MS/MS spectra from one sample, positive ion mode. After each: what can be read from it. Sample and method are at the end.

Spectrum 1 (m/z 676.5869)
81.0698:24[C6H9+] 83.0853:8[C6H11+] 88.1116:8 95.0855:24[C7H11+] 97.1012:12[C7H13+] 107.0855:10[C8H11+] 109.1019:11[C8H13+] 121.1010:12[C9H13+] 123.1174:8[C9H15+] 135.1170:14[C10H15+] 271.2444:9 289.2517:20[C20H33O+] 353.3055:100 354.3096:10 363.2892:89[C23H39O3+] 364.2942:10 608.7043:8 641.5532:17
ID: The ion is C42H78NO5+. Likely class: Glycerolipids. RT = 1035 s CE 30.

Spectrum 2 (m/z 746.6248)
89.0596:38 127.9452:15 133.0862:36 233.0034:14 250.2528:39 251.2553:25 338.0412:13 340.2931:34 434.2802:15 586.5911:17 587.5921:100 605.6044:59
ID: The ion is C42H86N2O6P+. What was isolated is the M+1 isotope of that ion. RT = 1016 s CE 30.

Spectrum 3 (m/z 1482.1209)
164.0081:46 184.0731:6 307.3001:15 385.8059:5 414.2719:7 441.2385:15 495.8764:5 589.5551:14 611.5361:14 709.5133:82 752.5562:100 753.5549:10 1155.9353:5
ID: Best ion formula, uncertain: C82H160N2NaO14P2+. This ion alone may not settle the call. Much of the strong signal is not assigned to this ion. RT = 995 s CE 30.

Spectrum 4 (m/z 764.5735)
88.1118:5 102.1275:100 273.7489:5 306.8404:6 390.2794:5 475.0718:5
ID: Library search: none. Formula: undetermined. Low-mass fragments fit 102.1275 C6H16N+, 88.1118 C5H14N+. RT = 1003 s CE 30.

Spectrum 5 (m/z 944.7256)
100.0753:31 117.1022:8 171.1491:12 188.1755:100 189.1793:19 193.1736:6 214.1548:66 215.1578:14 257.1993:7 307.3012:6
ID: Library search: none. Formula: undetermined. Low-mass fragments fit 171.1491 C9H19N2O+, 117.1022 C5H13N2O+, 100.0753 C5H10NO+. RT = 962 s CE 30.

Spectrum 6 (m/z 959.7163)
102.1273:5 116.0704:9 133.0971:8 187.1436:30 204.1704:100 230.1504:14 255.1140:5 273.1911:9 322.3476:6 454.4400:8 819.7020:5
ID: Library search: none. Formula: undetermined. Low-mass fragments fit 133.0971 C5H13N2O2+, 116.0704 C5H10NO2+, 102.1273 C6H16N+. RT = 977 s CE 30.

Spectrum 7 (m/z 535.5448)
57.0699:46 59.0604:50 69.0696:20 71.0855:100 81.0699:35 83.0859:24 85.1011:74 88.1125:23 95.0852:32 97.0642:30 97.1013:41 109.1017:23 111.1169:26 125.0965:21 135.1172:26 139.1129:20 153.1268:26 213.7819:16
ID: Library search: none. Formula: undetermined. Low-mass fragments fit 153.1268 C10H17O+, 111.1169 C8H15+, 97.1013 C7H13+, 97.0642 C6H9O+, 95.0852 C7H11+, 85.1011 C6H13+, 81.0699 C6H9+, 71.0855 C5H11+, 69.0696 C5H9+, 59.0604 C2H7N2+, 57.0699 C4H9+. RT = 1034 s CE 30.

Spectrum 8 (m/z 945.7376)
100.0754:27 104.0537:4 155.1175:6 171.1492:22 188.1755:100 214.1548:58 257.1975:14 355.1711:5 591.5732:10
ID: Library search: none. Formula: undetermined. Low-mass fragments fit 171.1492 C9H19N2O+, 155.1175 C8H15N2O+, 100.0754 C5H10NO+. RT = 979 s CE 30.

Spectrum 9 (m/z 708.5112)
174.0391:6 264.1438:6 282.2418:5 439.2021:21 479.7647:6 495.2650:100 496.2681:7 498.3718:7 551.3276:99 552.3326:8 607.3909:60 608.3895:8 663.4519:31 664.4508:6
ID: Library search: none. Formula: undetermined. Losses from the precursor: C2H7N to 663.4519. Low-mass fragments fit 174.0391 C6H8NO5+. RT = 972 s CE 30.

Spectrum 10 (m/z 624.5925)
88.1118:74[C5H14N+] 99.2538:41 222.2239:51 250.2532:100[C17H32N+]
ID: Likely the lipid Cer 39:1;O3 (C39H77NO4, [M+H]+). RT = 1025 s CE 30.

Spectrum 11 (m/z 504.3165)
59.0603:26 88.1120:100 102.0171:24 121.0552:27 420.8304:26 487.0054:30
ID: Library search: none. Formula: undetermined. Low-mass fragments fit 88.1120 C5H14N+, 59.0603 C2H7N2+. RT = 972 s CE 30.

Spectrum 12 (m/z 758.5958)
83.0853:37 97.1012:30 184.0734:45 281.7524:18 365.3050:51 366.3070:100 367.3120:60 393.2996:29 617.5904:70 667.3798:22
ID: Best ion formula, uncertain: C43H83NO7P+. What was isolated is the M+2 isotope of that ion. RT = 1010 s CE 30.

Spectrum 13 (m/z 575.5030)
67.0542:15[C5H7+] 69.0698:25[C5H9+] 81.0698:33[C6H9+] 83.0856:27[C6H11+] 95.0853:43[C7H11+] 97.1013:26[C7H13+] 107.0852:15[C8H11+] 109.1012:26[C8H13+] 111.1172:12[C8H15+] 121.1012:27[C9H13+] 123.1170:14[C9H15+] 127.1117:9[C8H15O+] 135.1167:25[C10H15+] 137.1331:10[C10H17+] 149.1322:13[C11H17+] 170.0492:9 233.2263:16[C17H29+] 251.2383:12 575.5054:100[precursor]
ID: The ion is C37H67O4+. A better scan would help confirm this. RT = 980 s CE 30.

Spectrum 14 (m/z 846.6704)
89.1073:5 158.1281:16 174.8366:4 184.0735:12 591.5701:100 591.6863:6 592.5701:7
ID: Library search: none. Formula: undetermined. Low-mass fragments fit 158.1281 C7H16N3O+, 89.1073 C4H13N2+. RT = 1001 s CE 30.

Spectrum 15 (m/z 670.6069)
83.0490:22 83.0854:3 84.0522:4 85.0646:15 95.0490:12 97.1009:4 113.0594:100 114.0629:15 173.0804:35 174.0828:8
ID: Likely formula C41H80O6 ([M+H]+, ion C41H81O6+). What was isolated is the M+1 isotope of that ion. RT = 965 s CE 30.

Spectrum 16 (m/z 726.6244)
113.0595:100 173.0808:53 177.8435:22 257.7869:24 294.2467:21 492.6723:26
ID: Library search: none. Formula candidates: C43H84NO7+ (47% of fragment height). Low-mass fragments fit 173.0808 C8H13O4+, 113.0595 C6H9O2+. RT = 990 s CE 30.

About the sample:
Organism: Caenorhabditis elegans
Mass spectrometer: Thermo Orbitrap ID-X Tribrid
Material: whole worms (day 1 adults)
Genotype: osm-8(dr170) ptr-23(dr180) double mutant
Method: positive mode lipidomics, C18
Medium: NGM plates with OP50, 51 mM NaCl
Time: day 1 adult
This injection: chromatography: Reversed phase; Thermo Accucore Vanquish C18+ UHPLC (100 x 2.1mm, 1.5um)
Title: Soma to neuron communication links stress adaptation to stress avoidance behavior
